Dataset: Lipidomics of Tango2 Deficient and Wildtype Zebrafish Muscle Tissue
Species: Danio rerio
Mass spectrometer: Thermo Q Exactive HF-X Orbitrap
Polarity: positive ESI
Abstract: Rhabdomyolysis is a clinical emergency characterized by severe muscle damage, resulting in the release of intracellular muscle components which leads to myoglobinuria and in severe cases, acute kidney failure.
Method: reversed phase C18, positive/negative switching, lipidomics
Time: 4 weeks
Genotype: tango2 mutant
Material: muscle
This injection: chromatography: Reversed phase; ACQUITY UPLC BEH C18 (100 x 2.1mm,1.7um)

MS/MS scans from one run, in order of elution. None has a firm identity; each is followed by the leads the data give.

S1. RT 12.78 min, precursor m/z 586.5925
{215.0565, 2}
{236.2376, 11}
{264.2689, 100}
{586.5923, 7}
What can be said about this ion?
Tentative composition C40H76NO+. Likely class: Sphingolipids.
Peak formulas, by exact mass: 236.2376 = C16H30N+; 264.2689 = C18H34N+; 586.5923 = C40H76NO+ precursor

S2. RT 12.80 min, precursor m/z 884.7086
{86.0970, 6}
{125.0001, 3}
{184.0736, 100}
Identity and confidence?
Likely formula C51H98NO8P ([M+H]+, ion C51H99NO8P+).
Peak formulas, by exact mass: 86.0970 = C5H12N+; 184.0736 = C5H15NO4P+

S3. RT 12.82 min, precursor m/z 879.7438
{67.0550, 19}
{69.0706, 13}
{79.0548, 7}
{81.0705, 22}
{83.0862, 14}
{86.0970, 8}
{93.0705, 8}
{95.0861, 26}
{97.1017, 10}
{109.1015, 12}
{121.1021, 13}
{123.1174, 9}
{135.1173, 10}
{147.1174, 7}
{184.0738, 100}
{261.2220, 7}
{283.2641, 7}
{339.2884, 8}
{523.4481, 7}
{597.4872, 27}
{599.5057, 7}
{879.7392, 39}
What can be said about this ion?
Low-mass fragments fit 147.1174 C11H15+, 135.1173 C10H15+, 123.1174 C9H15+, 121.1021 C9H13+, 109.1015 C8H13+, 97.1017 C7H13+, 95.0861 C7H11+, 93.0705 C7H9+, 86.0970 C5H12N+, 83.0862 C6H11+, 81.0705 C6H9+, 79.0548 C6H7+, 69.0706 C5H9+, 67.0550 C5H7+. No formula scored well. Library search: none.

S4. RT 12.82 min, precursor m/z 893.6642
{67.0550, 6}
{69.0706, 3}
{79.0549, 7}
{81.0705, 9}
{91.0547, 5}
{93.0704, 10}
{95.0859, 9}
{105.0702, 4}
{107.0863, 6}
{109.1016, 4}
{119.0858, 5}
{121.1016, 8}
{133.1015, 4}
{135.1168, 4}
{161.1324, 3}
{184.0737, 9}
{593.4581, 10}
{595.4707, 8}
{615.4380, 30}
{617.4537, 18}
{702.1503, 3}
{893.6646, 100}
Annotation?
Low-mass fragments fit 133.1015 C10H13+, 121.1016 C9H13+, 119.0858 C9H11+, 109.1016 C8H13+, 107.0863 C8H11+, 105.0702 C8H9+, 95.0859 C7H11+, 93.0704 C7H9+, 91.0547 C7H7+, 81.0705 C6H9+, 79.0549 C6H7+, 69.0706 C5H9+, 67.0550 C5H7+. Possible markers: 91.0547 (benzyl or tropylium). No formula scored well. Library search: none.

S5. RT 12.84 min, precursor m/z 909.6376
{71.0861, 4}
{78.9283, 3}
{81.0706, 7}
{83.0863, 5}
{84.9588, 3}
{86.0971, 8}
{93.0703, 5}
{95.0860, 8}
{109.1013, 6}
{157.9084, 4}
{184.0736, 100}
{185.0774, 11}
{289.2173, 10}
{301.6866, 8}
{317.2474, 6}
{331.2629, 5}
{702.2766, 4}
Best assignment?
Low-mass fragments fit 109.1013 C8H13+, 95.0860 C7H11+, 93.0703 C7H9+, 86.0971 C5H12N+, 83.0863 C6H11+, 81.0706 C6H9+. No formula scored well. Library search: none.

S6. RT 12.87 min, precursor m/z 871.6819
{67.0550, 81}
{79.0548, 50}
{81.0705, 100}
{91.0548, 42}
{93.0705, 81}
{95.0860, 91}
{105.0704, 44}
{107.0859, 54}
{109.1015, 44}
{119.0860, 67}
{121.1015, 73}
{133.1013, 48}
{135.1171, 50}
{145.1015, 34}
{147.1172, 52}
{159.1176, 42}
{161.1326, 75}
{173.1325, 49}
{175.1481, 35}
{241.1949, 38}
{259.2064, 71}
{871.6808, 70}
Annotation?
Low-mass fragments fit 161.1326 C12H17+, 159.1176 C12H15+, 147.1172 C11H15+, 145.1015 C11H13+, 135.1171 C10H15+, 133.1013 C10H13+, 121.1015 C9H13+, 119.0860 C9H11+, 109.1015 C8H13+, 107.0859 C8H11+, 105.0704 C8H9+, 95.0860 C7H11+, 93.0705 C7H9+, 91.0548 C7H7+, 81.0705 C6H9+, 79.0548 C6H7+, 67.0550 C5H7+. Possible markers: 91.0548 (benzyl or tropylium). No formula scored well. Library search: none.

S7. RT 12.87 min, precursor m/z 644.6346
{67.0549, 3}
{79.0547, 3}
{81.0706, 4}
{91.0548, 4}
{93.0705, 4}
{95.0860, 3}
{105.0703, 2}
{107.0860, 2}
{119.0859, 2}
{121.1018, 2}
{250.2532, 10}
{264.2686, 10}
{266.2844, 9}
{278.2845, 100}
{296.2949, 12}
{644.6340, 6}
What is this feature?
Composition C43H82NO2+; not identified further. A better scan would help confirm this.
Peak formulas, by exact mass: 81.0706 = C6H9+; 93.0705 = C7H9+; 250.2532 = C17H32N+; 266.2844 = C18H36N+; 278.2845 = C19H36N+; 644.6340 = C43H82NO2+ precursor

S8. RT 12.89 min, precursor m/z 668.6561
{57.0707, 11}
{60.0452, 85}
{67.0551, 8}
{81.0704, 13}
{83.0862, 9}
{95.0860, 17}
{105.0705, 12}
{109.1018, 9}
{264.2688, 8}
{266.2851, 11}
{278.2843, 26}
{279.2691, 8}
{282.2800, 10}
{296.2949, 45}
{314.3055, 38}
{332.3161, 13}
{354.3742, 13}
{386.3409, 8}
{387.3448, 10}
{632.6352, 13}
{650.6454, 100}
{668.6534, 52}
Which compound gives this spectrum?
Low-mass fragments fit 109.1018 C8H13+, 105.0705 C8H9+, 95.0860 C7H11+, 83.0862 C6H11+, 81.0704 C6H9+, 67.0551 C5H7+, 60.0452 C2H6NO+, 57.0707 C4H9+. No formula scored well. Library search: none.

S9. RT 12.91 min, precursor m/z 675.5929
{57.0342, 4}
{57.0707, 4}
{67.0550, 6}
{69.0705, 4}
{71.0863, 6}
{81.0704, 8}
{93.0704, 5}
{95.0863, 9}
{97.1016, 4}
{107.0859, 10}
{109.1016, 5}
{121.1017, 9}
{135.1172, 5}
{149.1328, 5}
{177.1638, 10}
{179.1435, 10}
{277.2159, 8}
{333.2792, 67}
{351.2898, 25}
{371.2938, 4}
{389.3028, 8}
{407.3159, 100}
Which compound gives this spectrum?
Tentative composition C43H79O5+.
Peak formulas, by exact mass: 57.0342 = C3H5O+; 57.0707 = C4H9+; 67.0550 = C5H7+; 69.0705 = C5H9+; 71.0863 = C5H11+; 81.0704 = C6H9+; 93.0704 = C7H9+; 95.0863 = C7H11+; 97.1016 = C7H13+; 107.0859 = C8H11+; 109.1016 = C8H13+; 121.1017 = C9H13+; 135.1172 = C10H15+; 149.1328 = C11H17+; 177.1638 = C13H21+; 179.1435 = C12H19O+; 333.2792 = C22H37O2+; 351.2898 = C22H39O3+; 407.3159 = C25H43O4+

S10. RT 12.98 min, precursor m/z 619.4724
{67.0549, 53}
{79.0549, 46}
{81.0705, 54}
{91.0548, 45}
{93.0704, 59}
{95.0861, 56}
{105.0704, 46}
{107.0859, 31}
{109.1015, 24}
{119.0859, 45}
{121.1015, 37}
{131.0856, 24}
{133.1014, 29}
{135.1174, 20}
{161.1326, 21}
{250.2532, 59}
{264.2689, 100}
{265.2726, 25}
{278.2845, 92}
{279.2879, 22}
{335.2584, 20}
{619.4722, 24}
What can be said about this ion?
Low-mass fragments fit 161.1326 C12H17+, 135.1174 C10H15+, 133.1014 C10H13+, 131.0856 C10H11+, 121.1015 C9H13+, 119.0859 C9H11+, 109.1015 C8H13+, 107.0859 C8H11+, 105.0704 C8H9+, 95.0861 C7H11+, 93.0704 C7H9+, 91.0548 C7H7+, 81.0705 C6H9+, 79.0549 C6H7+, 67.0549 C5H7+. Possible markers: 91.0548 (benzyl or tropylium). No formula scored well. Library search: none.

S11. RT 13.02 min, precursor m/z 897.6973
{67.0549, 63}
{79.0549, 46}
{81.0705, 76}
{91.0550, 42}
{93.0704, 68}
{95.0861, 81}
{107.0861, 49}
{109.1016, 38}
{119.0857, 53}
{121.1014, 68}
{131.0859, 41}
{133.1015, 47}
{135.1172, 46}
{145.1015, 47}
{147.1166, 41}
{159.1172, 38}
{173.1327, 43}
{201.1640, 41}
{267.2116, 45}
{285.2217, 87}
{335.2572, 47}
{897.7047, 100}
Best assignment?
Tentative composition C59H93O6+.
Peak formulas, by exact mass: 67.0549 = C5H7+; 79.0549 = C6H7+; 81.0705 = C6H9+; 91.0550 = C7H7+; 93.0704 = C7H9+; 95.0861 = C7H11+; 107.0861 = C8H11+; 109.1016 = C8H13+; 119.0857 = C9H11+; 121.1014 = C9H13+; 131.0859 = C10H11+; 133.1015 = C10H13+; 135.1172 = C10H15+; 145.1015 = C11H13+; 147.1166 = C11H15+; 159.1172 = C12H15+; 173.1327 = C13H17+; 201.1640 = C15H21+; 267.2116 = C20H27+; 285.2217 = C20H29O+; 897.7047 = C59H93O6+ precursor

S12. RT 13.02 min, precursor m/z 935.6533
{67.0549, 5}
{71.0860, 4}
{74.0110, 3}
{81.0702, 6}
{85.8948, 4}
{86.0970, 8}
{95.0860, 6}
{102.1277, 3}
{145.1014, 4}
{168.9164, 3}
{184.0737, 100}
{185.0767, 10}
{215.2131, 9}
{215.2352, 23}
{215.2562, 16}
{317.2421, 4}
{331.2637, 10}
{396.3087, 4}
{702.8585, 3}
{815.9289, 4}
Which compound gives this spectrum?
Low-mass fragments fit 95.0860 C7H11+, 86.0970 C5H12N+, 81.0702 C6H9+. No formula scored well. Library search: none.

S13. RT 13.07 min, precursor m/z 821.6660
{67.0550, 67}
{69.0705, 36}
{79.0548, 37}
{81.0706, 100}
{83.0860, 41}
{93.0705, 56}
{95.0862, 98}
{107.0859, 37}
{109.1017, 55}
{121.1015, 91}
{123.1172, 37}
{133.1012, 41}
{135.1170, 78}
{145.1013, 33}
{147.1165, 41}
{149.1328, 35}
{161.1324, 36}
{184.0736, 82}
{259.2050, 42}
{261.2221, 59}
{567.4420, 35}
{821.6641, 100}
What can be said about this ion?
Low-mass fragments fit 149.1328 C11H17+, 145.1013 C11H13+, 135.1170 C10H15+, 123.1172 C9H15+, 121.1015 C9H13+, 109.1017 C8H13+, 107.0859 C8H11+, 95.0862 C7H11+, 93.0705 C7H9+, 83.0860 C6H11+, 81.0706 C6H9+, 79.0548 C6H7+, 69.0705 C5H9+, 67.0550 C5H7+. No formula scored well. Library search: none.

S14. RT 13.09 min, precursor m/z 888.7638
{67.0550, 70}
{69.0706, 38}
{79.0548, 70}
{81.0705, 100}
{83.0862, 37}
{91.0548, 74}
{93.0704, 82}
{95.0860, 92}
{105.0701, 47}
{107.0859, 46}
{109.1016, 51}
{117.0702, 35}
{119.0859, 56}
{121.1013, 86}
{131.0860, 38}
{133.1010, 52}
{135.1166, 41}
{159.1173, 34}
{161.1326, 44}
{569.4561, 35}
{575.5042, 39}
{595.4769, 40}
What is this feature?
Tentative composition C55H102NO7+. The spectrum may be mixed.
Peak formulas, by exact mass: 67.0550 = C5H7+; 69.0706 = C5H9+; 79.0548 = C6H7+; 81.0705 = C6H9+; 83.0862 = C6H11+; 91.0548 = C7H7+; 93.0704 = C7H9+; 95.0860 = C7H11+; 105.0701 = C8H9+; 107.0859 = C8H11+; 109.1016 = C8H13+; 117.0702 = C9H9+; 119.0859 = C9H11+; 121.1013 = C9H13+; 131.0860 = C10H11+; 133.1010 = C10H13+; 135.1166 = C10H15+; 159.1173 = C12H15+; 161.1326 = C12H17+; 575.5042 = C37H67O4+

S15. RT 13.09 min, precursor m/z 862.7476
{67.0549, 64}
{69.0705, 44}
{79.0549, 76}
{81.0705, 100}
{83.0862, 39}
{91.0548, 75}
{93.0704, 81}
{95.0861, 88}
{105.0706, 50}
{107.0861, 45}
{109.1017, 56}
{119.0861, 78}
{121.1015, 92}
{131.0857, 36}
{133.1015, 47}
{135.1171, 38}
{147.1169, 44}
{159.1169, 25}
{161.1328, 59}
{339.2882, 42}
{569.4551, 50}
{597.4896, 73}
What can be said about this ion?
Tentative composition C53H100NO7+. The spectrum may be mixed.
Peak formulas, by exact mass: 67.0549 = C5H7+; 69.0705 = C5H9+; 79.0549 = C6H7+; 81.0705 = C6H9+; 83.0862 = C6H11+; 91.0548 = C7H7+; 93.0704 = C7H9+; 95.0861 = C7H11+; 105.0706 = C8H9+; 107.0861 = C8H11+; 109.1017 = C8H13+; 119.0861 = C9H11+; 121.1015 = C9H13+; 131.0857 = C10H11+; 133.1015 = C10H13+; 135.1171 = C10H15+; 147.1169 = C11H15+; 159.1169 = C12H15+; 161.1328 = C12H17+

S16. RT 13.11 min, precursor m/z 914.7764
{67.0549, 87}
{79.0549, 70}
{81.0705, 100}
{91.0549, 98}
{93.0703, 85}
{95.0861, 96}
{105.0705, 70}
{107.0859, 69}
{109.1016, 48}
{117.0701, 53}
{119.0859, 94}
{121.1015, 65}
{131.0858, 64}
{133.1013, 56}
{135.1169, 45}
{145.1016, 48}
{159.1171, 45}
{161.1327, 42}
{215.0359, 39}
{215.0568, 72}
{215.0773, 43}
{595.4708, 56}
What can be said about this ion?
Low-mass fragments fit 161.1327 C12H17+, 159.1171 C12H15+, 145.1016 C11H13+, 135.1169 C10H15+, 133.1013 C10H13+, 131.0858 C10H11+, 121.1015 C9H13+, 119.0859 C9H11+, 117.0701 C9H9+, 109.1016 C8H13+, 107.0859 C8H11+, 105.0705 C8H9+, 95.0861 C7H11+, 93.0703 C7H9+, 91.0549 C7H7+, 81.0705 C6H9+, 79.0549 C6H7+, 67.0549 C5H7+. Possible markers: 91.0549 (benzyl or tropylium). No formula scored well. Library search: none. The spectrum may be mixed.

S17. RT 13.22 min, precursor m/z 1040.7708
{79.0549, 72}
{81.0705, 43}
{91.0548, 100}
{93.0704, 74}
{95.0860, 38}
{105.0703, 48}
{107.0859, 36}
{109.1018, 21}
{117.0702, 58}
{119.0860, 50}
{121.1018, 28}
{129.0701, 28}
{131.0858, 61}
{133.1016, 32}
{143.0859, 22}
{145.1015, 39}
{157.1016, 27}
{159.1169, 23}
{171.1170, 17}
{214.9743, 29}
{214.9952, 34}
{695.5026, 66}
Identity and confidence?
Tentative composition C69H102NO6+.
Peak formulas, by exact mass: 79.0549 = C6H7+; 81.0705 = C6H9+; 91.0548 = C7H7+; 93.0704 = C7H9+; 95.0860 = C7H11+; 105.0703 = C8H9+; 107.0859 = C8H11+; 109.1018 = C8H13+; 117.0702 = C9H9+; 119.0860 = C9H11+; 121.1018 = C9H13+; 129.0701 = C10H9+; 131.0858 = C10H11+; 133.1016 = C10H13+; 143.0859 = C11H11+; 145.1015 = C11H13+; 157.1016 = C12H13+; 159.1169 = C12H15+; 171.1170 = C13H15+

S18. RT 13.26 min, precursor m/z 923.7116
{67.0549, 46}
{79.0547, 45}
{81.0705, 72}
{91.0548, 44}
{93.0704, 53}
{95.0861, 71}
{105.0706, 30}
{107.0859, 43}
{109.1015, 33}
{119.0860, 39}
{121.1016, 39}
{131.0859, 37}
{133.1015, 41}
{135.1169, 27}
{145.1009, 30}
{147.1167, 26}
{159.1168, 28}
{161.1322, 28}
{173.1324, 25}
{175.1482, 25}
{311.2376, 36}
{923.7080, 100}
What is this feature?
Low-mass fragments fit 135.1169 C10H15+, 133.1015 C10H13+, 131.0859 C10H11+, 121.1016 C9H13+, 119.0860 C9H11+, 109.1015 C8H13+, 107.0859 C8H11+, 105.0706 C8H9+, 95.0861 C7H11+, 93.0704 C7H9+, 91.0548 C7H7+, 81.0705 C6H9+, 79.0547 C6H7+, 67.0549 C5H7+. Possible markers: 91.0548 (benzyl or tropylium). No formula scored well. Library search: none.

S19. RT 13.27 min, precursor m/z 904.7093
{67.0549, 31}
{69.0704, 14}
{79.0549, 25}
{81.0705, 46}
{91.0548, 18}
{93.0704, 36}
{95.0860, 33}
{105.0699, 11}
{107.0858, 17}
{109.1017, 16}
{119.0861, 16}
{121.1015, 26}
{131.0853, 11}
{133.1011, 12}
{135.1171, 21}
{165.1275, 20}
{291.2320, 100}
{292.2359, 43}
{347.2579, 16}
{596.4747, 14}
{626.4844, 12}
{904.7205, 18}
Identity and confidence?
Low-mass fragments fit 135.1171 C10H15+, 121.1015 C9H13+, 119.0861 C9H11+, 109.1017 C8H13+, 107.0858 C8H11+, 105.0699 C8H9+, 95.0860 C7H11+, 93.0704 C7H9+, 91.0548 C7H7+, 81.0705 C6H9+, 79.0549 C6H7+, 69.0704 C5H9+, 67.0549 C5H7+. Possible markers: 91.0548 (benzyl or tropylium). No formula scored well. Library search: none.

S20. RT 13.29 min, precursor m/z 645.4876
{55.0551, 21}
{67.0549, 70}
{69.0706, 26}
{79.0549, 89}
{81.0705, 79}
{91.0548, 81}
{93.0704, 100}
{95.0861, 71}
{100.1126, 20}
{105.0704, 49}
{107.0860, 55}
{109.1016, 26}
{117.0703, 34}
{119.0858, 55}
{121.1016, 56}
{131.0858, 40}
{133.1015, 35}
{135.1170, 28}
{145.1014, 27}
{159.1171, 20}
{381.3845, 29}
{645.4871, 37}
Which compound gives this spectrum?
Low-mass fragments fit 159.1171 C12H15+, 145.1014 C11H13+, 135.1170 C10H15+, 133.1015 C10H13+, 131.0858 C10H11+, 121.1016 C9H13+, 119.0858 C9H11+, 117.0703 C9H9+, 109.1016 C8H13+, 107.0860 C8H11+, 105.0704 C8H9+, 100.1126 C6H14N+, 95.0861 C7H11+, 93.0704 C7H9+, 91.0548 C7H7+, 81.0705 C6H9+, 79.0549 C6H7+, 69.0706 C5H9+, 67.0549 C5H7+, 55.0551 C4H7+. Possible markers: 91.0548 (benzyl or tropylium). No formula scored well. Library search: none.

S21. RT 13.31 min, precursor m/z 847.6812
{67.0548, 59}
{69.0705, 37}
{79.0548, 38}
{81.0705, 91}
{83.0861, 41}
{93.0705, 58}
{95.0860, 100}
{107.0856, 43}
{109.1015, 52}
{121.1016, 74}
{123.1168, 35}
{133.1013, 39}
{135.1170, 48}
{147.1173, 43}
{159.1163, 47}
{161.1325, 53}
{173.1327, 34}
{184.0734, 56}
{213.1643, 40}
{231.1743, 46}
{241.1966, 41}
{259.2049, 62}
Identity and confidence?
Low-mass fragments fit 173.1327 C13H17+, 147.1173 C11H15+, 135.1170 C10H15+, 133.1013 C10H13+, 123.1168 C9H15+, 121.1016 C9H13+, 109.1015 C8H13+, 107.0856 C8H11+, 95.0860 C7H11+, 93.0705 C7H9+, 83.0861 C6H11+, 81.0705 C6H9+, 79.0548 C6H7+, 69.0705 C5H9+, 67.0548 C5H7+. No formula scored well. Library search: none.

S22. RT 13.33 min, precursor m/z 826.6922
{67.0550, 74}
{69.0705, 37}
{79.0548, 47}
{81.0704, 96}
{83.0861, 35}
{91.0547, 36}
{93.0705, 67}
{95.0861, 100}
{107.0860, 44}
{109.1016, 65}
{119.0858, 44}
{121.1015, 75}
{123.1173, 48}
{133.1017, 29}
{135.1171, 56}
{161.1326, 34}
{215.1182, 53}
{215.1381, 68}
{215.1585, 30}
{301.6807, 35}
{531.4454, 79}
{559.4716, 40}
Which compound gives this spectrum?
Likely formula C52H88O6 ([M+NH4]+, ion C52H92NO6+).
Peak formulas, by exact mass: 67.0550 = C5H7+; 69.0705 = C5H9+; 79.0548 = C6H7+; 81.0704 = C6H9+; 83.0861 = C6H11+; 91.0547 = C7H7+; 93.0705 = C7H9+; 95.0861 = C7H11+; 107.0860 = C8H11+; 109.1016 = C8H13+; 119.0858 = C9H11+; 121.1015 = C9H13+; 123.1173 = C9H15+; 133.1017 = C10H13+; 135.1171 = C10H15+; 161.1326 = C12H17+
